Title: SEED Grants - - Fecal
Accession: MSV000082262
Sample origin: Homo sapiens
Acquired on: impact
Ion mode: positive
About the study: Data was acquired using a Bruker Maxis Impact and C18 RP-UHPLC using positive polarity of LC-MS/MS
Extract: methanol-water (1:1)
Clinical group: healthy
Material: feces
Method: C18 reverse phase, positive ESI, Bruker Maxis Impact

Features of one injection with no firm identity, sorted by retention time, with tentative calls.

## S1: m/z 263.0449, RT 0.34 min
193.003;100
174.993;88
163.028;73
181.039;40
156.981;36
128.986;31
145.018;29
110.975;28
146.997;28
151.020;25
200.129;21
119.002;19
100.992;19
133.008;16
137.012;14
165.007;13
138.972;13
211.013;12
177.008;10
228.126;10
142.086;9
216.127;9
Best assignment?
Reads as calcium adduct ion (CaC11H13NO4+).

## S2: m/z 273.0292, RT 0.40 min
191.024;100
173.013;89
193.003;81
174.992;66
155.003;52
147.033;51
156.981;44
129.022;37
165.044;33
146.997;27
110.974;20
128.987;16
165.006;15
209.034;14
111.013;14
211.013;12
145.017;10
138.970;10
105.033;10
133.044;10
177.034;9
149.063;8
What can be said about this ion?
Tentative formulas, best first: C8H9N4O5S+ 0.52. If right, neutral C8H8N4O5S, [M+H]+. If C8H9N4O5S+: peaks explained: 191.024 C4H7N4O3S+, 177.034 C5H9N2O3S+, 173.013 C4H5N4O2S+, 138.970 C2H3O5S+, 110.974 CH3O4S+.

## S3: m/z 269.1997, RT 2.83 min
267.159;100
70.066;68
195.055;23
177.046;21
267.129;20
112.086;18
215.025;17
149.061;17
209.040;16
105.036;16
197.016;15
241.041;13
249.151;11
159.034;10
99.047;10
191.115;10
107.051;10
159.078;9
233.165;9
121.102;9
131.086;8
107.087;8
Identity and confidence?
Low-mass fragments fit 121.102 C9H13+, 107.087 C8H11+, 70.066 C4H8N+.

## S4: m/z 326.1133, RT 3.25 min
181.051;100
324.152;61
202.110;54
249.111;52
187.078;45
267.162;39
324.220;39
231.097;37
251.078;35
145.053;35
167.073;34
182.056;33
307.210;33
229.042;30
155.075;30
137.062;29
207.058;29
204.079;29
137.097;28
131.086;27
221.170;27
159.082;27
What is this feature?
Not annotated.

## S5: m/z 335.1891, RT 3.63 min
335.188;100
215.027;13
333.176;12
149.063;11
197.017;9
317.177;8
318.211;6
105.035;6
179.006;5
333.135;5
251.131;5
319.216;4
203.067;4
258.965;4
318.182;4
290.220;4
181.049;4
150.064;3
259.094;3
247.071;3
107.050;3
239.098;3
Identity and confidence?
Precursor loses H2O to 317.177.

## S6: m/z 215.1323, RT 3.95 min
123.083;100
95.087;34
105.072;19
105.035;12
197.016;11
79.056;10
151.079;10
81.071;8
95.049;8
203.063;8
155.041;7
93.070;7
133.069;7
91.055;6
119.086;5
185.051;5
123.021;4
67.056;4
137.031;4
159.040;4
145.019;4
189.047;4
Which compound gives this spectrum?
Low-mass fragments fit 95.087 C7H11+, 81.071 C6H9+, 79.056 C6H7+.

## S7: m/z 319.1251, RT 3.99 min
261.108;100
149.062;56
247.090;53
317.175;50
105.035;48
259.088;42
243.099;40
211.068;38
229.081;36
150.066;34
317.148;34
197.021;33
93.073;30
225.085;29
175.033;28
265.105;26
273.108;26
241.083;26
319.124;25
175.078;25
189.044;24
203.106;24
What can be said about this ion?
Tentative formulas, best first: C17H17F2N2O2+ 0.25.

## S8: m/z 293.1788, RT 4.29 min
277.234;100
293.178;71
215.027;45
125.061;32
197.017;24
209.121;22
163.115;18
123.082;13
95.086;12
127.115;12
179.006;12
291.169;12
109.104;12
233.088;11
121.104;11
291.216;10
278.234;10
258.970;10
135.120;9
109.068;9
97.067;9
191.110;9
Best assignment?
Low-mass fragments fit 97.067 C6H9O+, 95.086 C7H11+.

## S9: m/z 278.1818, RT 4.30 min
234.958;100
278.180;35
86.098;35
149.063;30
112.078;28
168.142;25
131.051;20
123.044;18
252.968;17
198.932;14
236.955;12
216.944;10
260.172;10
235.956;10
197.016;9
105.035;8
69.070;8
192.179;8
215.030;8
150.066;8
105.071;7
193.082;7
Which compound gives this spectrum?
Precursor loses H2O to 260.172. Low-mass fragments fit 86.098 C5H12N+, 69.070 C5H9+.

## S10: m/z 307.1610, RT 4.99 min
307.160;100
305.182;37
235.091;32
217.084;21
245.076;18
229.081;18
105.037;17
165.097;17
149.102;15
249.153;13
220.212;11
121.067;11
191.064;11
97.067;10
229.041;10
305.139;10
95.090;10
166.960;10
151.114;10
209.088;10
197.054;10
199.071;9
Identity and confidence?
Low-mass fragments fit 151.114 C10H15O+.

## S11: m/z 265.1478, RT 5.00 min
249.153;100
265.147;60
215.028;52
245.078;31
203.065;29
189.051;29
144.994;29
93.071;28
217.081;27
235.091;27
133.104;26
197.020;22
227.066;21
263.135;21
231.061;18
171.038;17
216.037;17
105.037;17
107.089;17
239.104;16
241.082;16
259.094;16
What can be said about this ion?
Precursor loses C5H8O4 to 133.104. Low-mass fragments fit 93.071 C7H9+.

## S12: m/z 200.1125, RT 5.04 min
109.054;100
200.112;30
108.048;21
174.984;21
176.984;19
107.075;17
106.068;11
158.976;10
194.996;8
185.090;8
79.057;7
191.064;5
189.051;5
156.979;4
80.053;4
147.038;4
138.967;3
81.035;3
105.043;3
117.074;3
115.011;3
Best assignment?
Tentative formulas, best first: C10H18NOS+ 0.12.

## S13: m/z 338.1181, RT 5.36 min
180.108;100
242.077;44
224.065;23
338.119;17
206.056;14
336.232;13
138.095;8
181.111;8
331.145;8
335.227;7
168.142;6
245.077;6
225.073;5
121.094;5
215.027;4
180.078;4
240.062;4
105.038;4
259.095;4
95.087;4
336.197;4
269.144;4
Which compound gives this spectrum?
Tentative formulas, best first: C15H20N3O4S+ 0.23.

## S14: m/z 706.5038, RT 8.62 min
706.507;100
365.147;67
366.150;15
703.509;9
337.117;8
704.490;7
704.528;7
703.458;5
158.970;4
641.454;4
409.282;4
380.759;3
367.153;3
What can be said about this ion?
Tentative formulas, best first: C37H73NO9P+ 0.15.

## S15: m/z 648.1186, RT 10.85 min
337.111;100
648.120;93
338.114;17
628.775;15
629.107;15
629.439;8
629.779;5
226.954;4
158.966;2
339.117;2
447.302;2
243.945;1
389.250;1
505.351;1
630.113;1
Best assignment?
Tentative formulas, best first: C28H26NO17+ 0.25.
